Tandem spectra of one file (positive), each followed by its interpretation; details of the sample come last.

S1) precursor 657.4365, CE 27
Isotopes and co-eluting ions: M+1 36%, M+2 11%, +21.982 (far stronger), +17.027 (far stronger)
267.121:100[C14H19O5+] 323.183:91[C18H27O5+] 584.248:82 640.310:63 415.172:56[C23H27O7+] 527.296:41[C31H43O7+] 471.234:35[C27H35O7+] 583.247:26 528.183:15 433.182:12[C23H29O8+] 527.182:9 277.214:8[C18H29O2+] 657.427:6[precursor] 163.111:5[C11H15O+] 219.172:5[C15H23O+] 278.217:5 639.417:5 582.240:5
Annotation: Tentatively CC(C)(C)c1cc(CCC(=O)OCC(CO)(CO)COC(=O)CCc2cc(C(C)(C)C)c(O)c(C(C)(C)C)c2)cc(C(C)(C)C)c1O (C39H60O8, [M+H]+). Eluted at 5.0 min.
Ranked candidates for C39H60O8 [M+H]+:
- CC(C)(C)c1cc(CCC(=O)OCC(CO)(CO)COC(=O)CCc2cc(C(C)(C)C)c(O)c(C(C)(C)C)c2)cc(C(C)(C)C)c1O, p=0.68
- none of these, p=0.32

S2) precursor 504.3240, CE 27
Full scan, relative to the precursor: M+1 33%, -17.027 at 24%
375.169:100[C21H28O4P+] 431.231:58[C25H36O4P+ loss of C4H11N] 487.294:21[C29H44O4P+ loss of NH3] 319.107:7[C17H20O4P+] 341.302:2 461.261:2
Annotation: Ion formula probably C29H47NO4P+. Eluted at 5.0 min.
Ranked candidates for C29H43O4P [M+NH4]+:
- CC(C)(C)c1cc2c(c(C(C)(C)C)c1)OP(=O)(O)Oc1c(cc(C(C)(C)C)cc1C(C)(C)C)C2, p=0.29
- none of these, p=0.71

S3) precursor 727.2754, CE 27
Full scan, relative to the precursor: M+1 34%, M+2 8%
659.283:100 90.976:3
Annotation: Formula candidates: C41H43O12+ (score 0.38, explains 66%). Eluted at 5.0 min.

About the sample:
Sample origin: Helicoverpa armigera
Acquired on: Thermo Fusion Tribrid Orbitrap
Run details: medium: artificial diet; material: whole larvae; time: late response (48 h); treatment: artificial diet with rCanPI-7 protease inhibitor; method: positive mode; sample source: Late
Study: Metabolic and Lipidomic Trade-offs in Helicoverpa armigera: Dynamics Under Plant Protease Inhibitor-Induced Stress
